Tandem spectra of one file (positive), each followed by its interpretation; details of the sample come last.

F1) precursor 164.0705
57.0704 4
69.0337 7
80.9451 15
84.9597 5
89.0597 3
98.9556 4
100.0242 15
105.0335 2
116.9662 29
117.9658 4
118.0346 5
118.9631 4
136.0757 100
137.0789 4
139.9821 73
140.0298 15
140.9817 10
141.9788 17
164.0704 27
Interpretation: Ion formula C9H10NO2+; adduct and structure open. Another ion of the same compound would help confirm this. Some main peaks are unassigned, so the spectrum may be mixed. RT 188 s.

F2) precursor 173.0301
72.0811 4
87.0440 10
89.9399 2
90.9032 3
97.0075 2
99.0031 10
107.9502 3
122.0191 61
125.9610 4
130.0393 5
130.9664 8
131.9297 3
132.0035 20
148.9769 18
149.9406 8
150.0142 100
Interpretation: Reads as inorganic or metal-containing ion. A better scan would help confirm this. Confidence 0.78. RT 194 s.

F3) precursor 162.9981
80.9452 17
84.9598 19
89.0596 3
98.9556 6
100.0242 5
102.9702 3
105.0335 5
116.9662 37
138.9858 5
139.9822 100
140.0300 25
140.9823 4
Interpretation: Reads as inorganic or metal-containing ion. Confidence 0.80. RT 214 s.

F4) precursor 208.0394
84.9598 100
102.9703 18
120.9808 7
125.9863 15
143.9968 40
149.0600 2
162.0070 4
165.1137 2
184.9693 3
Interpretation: Probably not a sample metabolite as such: calcium adduct ion, CaC7H10N3O2+. Confidence 0.80. RT 204 s.

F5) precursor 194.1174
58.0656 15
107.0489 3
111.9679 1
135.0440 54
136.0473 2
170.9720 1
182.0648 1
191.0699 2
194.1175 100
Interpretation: Tentatively (4-carboxyphenyl)methyl-trimethylazanium, C[N+](C)(C)Cc1ccc(C(=O)O)cc1 (C11H16NO2, [M]+). Confidence 0.58. RT 182 s.
Peaks:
194.1175 precursor
135.0440 C8H7O2+ (C3H9N lost)
107.0489 C7H7O+ (C4H9NO lost)
58.0656 C3H8N+
Structure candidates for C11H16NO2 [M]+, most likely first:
(4-carboxyphenyl)methyl-trimethylazanium, C[N+](C)(C)Cc1ccc(C(=O)O)cc1 58%
(3-carboxyphenyl)methyl-trimethylazanium, C[N+](C)(C)Cc1cccc(C(=O)O)c1 6%
other 36%

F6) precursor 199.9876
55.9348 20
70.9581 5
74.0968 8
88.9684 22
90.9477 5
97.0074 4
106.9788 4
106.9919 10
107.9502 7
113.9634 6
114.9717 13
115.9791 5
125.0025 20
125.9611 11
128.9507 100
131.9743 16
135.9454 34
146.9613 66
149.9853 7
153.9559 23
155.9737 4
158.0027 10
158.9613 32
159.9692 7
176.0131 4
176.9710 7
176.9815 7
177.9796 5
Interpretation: Reads as inorganic or metal-containing ion. Confidence 0.80. RT 186 s.

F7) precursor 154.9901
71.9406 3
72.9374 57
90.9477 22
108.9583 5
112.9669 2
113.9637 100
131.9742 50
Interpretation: Reads as inorganic or metal-containing ion. Confidence 0.80. RT 211 s.

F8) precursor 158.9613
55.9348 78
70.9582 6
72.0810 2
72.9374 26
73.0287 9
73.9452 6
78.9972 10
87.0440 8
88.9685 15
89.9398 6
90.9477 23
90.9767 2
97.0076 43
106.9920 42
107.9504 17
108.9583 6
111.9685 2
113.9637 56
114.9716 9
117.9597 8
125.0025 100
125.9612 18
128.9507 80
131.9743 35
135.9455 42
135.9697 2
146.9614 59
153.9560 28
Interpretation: Reads as inorganic or metal-containing ion. Confidence 0.80. RT 204 s.

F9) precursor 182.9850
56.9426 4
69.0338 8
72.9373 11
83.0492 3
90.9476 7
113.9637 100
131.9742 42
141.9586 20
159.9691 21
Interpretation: Reads as inorganic or metal-containing ion. Confidence 0.80. RT 186 s.

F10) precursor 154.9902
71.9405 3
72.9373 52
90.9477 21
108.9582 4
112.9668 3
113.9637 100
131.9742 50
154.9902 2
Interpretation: Reads as inorganic or metal-containing ion. Confidence 0.80. RT 221 s.

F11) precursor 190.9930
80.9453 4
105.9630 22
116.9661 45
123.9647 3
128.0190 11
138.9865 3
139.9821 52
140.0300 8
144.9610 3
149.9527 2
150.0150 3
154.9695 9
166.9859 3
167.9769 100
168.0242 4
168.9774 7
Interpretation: Reads as inorganic or metal-containing ion. Confidence 0.80. RT 190 s.

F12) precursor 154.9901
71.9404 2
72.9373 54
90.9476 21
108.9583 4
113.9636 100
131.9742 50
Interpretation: Reads as inorganic or metal-containing ion. Confidence 0.80. RT 194 s.

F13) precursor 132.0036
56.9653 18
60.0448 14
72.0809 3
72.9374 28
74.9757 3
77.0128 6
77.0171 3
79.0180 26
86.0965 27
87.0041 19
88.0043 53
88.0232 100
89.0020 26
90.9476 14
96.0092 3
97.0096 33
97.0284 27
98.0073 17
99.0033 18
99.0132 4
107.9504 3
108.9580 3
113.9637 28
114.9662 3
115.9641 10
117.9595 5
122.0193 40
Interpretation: No confident formula. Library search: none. RT 208 s.

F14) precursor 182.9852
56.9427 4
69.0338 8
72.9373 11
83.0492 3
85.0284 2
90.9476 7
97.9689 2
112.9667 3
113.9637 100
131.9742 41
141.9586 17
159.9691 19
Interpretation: Reads as inorganic or metal-containing ion. Confidence 0.80. RT 208 s.

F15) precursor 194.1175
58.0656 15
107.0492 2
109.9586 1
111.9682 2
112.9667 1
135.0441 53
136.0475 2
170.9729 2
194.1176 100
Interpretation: Tentatively (4-carboxyphenyl)methyl-trimethylazanium, C[N+](C)(C)Cc1ccc(C(=O)O)cc1 (C11H16NO2, [M]+). Confidence 0.58. RT 204 s.
Peaks:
194.1176 precursor
135.0441 C8H7O2+ (C3H9N lost)
107.0492 C7H7O+ (C4H9NO lost)
58.0656 C3H8N+
Structure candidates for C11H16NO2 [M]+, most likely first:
(4-carboxyphenyl)methyl-trimethylazanium, C[N+](C)(C)Cc1ccc(C(=O)O)cc1 58%
(3-carboxyphenyl)methyl-trimethylazanium, C[N+](C)(C)Cc1cccc(C(=O)O)c1 6%
other 36%

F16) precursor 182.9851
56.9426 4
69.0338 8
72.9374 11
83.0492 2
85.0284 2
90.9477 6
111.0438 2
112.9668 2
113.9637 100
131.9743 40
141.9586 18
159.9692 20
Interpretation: Reads as inorganic or metal-containing ion. Confidence 0.80. RT 220 s.

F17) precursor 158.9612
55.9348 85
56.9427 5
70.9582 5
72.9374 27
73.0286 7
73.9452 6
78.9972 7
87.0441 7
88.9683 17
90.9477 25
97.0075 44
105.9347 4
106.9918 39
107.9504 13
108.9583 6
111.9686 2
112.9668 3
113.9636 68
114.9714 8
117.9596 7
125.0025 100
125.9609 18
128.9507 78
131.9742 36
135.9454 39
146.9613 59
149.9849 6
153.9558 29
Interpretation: Reads as inorganic or metal-containing ion. Confidence 0.80. RT 193 s.

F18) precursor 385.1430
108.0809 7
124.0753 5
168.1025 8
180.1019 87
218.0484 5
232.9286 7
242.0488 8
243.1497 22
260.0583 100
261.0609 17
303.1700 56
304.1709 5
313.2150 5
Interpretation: Small ions: 168.1025 C9H14NO2+, 124.0753 C7H10NO+, 108.0809 C7H10N+. Tentative formulas, best first: C17H25N2O6S+ (score 0.25, explains 80%). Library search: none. RT 183 s.

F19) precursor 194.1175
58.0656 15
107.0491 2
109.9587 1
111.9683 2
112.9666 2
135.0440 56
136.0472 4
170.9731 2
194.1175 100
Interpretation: Tentatively (4-carboxyphenyl)methyl-trimethylazanium, C[N+](C)(C)Cc1ccc(C(=O)O)cc1 (C11H16NO2, [M]+). Confidence 0.58. RT 214 s.
Peaks:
194.1175 precursor
135.0440 C8H7O2+ (C3H9N lost)
58.0656 C3H8N+
Structure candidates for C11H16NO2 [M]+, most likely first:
(4-carboxyphenyl)methyl-trimethylazanium, C[N+](C)(C)Cc1ccc(C(=O)O)cc1 58%
(3-carboxyphenyl)methyl-trimethylazanium, C[N+](C)(C)Cc1cccc(C(=O)O)c1 6%
other 36%

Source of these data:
Organism or sample type: Mus musculus
Instrument: Q Exactive
Preparation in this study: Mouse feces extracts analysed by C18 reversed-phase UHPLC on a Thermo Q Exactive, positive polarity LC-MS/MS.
Genotype: Fpr1 knockout
Material: feces
Medium: high-fat diet
Project: SEED - Fpr1
Tags: Type 2 Diabetes, High Fat Diet, Metabolomics, Fpr1
